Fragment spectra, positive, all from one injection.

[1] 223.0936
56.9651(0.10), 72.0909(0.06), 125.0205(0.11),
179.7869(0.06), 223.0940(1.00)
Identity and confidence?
Likely formula C10H16O4 ([M+Na]+, ion C10H16NaO4+). Retention 4.3 min.

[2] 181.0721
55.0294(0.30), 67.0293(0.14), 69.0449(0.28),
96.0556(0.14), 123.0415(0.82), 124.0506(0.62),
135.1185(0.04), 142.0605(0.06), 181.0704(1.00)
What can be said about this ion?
Likely formula C7H8N4O2 ([M+H]+, ion C7H9N4O2+). Class: Imidazopyrimidines. Confidence 1.00. Retention 4.3 min.
Annotated peaks: 55.0294 C2H3N2+ (C5H6N2O2 lost); 67.0293 C3H3N2+ (C4H6N2O2 lost); 69.0449 C3H5N2+ (C4H4N2O2 lost); 96.0556 C4H6N3+ (C3H3NO2 lost); 124.0506 C5H6N3O+ (C2H3NO lost); 142.0605 C5H8N3O2+ (C2HN lost); 181.0704 C7H9N4O2+ (precursor)
Chance of each structure for C7H8N4O2 [M+H]+: Theophylline, Cn1c(=O)c2[nH]cnc2n(C)c1=O (0.48); Paraxanthine, Cn1c(O)nc2ncn(C)c2c1=O (0.15); 5,6-dimethyl-1H-imidazo[4,5-d]pyridazine-4,7-dione, Cn1c(=O)c2nc[nH]c2c(=O)n1C (0.07); 1,9-dimethyl-7H-purine-6,8-dione, Cn1cnc2c([nH]c(=O)n2C)c1=O (0.05); 3,7-dimethyl-9H-purine-6,8-dione, Cn1cnc(=O)c2c1[nH]c(=O)n2C (0.04); something else (0.21)

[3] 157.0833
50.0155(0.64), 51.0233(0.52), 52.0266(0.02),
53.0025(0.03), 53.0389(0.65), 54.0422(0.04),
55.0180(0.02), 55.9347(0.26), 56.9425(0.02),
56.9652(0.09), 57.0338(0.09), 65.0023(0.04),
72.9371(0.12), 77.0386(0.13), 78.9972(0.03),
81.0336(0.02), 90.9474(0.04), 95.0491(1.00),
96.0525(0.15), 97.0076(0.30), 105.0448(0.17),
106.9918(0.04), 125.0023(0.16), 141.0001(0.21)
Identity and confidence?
Best ion formula, uncertain: C6H14NaO3+. The call may need more than this one scan. Retention 4.4 min.

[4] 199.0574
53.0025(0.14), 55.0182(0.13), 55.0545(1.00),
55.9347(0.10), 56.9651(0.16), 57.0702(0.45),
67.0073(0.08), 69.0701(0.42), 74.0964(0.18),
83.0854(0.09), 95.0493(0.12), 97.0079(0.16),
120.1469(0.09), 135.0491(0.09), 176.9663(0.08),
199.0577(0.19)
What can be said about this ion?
Small ions: 69.0701 C5H9+, 57.0702 C4H9+, 55.0545 C4H7+, 55.0182 C3H3O+. Retention 4.4 min.

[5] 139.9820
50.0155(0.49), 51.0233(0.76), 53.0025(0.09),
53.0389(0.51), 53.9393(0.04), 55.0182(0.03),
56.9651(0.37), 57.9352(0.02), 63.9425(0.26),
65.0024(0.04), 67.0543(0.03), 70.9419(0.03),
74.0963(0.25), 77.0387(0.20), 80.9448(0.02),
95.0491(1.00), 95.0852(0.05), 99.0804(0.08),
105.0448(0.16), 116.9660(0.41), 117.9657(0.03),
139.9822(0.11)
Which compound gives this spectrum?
Unassigned. Retention 4.4 min.

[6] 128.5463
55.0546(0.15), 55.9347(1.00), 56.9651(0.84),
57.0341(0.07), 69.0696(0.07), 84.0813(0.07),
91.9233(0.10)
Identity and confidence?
Likely inorganic or metal-containing ion. Confidence 0.80. Retention 4.4 min.

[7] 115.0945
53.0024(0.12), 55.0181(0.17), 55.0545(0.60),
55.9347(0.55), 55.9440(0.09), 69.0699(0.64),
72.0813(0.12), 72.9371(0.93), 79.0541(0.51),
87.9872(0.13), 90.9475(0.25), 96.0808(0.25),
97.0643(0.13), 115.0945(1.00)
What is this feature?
Ion formula C6H12NO+; adduct and structure open. What was isolated is the M+1 isotope of that ion. Confidence 0.98. Retention 4.4 min.

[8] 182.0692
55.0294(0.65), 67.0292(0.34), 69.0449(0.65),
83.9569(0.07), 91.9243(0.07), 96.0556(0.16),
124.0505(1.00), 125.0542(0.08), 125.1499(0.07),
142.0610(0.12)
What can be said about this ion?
Small ions: 96.0556 C4H6N3+, 69.0449 C3H5N2+, 67.0292 C3H3N2+, 55.0294 C2H3N2+. Retention 4.4 min.

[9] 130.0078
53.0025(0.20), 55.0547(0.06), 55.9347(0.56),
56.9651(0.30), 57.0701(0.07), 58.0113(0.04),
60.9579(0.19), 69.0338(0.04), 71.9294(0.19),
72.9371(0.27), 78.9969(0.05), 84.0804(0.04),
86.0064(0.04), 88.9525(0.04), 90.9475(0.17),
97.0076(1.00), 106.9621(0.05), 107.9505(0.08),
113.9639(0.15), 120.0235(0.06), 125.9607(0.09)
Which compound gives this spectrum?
Likely inorganic or metal-containing ion. Confidence 0.80. Retention 4.4 min.

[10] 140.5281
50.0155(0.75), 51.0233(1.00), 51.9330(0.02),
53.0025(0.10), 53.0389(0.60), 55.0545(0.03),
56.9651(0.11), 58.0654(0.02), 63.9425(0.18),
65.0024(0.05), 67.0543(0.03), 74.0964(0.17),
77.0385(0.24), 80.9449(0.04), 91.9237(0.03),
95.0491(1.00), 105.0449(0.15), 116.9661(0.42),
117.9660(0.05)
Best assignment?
Unknown. Retention 4.4 min.

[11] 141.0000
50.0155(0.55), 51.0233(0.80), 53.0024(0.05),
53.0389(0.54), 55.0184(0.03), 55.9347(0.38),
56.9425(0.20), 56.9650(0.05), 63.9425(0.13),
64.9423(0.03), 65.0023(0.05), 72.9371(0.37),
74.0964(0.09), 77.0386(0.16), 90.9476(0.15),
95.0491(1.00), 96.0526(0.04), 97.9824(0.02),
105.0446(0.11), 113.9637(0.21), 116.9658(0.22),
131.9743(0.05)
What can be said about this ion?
Ion formula C6H5O2S+; adduct and structure open. Some main peaks are unassigned, so the spectrum may be mixed. Retention 4.4 min.

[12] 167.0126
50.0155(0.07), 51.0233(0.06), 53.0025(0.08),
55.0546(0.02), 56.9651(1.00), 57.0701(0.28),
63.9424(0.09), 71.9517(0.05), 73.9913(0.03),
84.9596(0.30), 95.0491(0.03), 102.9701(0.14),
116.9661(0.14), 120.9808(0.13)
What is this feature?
Likely inorganic or metal-containing ion. Confidence 0.80. Retention 4.4 min.

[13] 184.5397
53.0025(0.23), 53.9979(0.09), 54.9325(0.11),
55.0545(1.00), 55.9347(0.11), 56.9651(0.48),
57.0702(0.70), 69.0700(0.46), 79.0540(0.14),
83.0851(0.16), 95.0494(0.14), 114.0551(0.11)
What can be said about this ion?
No confident match or formula. Retention 4.4 min.

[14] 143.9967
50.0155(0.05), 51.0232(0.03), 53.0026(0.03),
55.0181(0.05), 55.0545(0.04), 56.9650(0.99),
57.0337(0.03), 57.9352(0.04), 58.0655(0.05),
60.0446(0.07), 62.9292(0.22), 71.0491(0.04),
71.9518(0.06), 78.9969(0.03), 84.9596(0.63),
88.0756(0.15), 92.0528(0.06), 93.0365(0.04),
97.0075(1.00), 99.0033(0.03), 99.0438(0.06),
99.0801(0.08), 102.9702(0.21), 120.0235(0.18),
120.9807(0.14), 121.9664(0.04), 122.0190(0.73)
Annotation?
Unknown. Retention 4.5 min.

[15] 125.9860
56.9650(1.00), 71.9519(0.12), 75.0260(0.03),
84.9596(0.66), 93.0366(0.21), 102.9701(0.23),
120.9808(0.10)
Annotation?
Likely inorganic or metal-containing ion. Confidence 0.80. Retention 4.5 min.

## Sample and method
Sample origin: Homo sapiens
MS platform: Q Exactive
Sample: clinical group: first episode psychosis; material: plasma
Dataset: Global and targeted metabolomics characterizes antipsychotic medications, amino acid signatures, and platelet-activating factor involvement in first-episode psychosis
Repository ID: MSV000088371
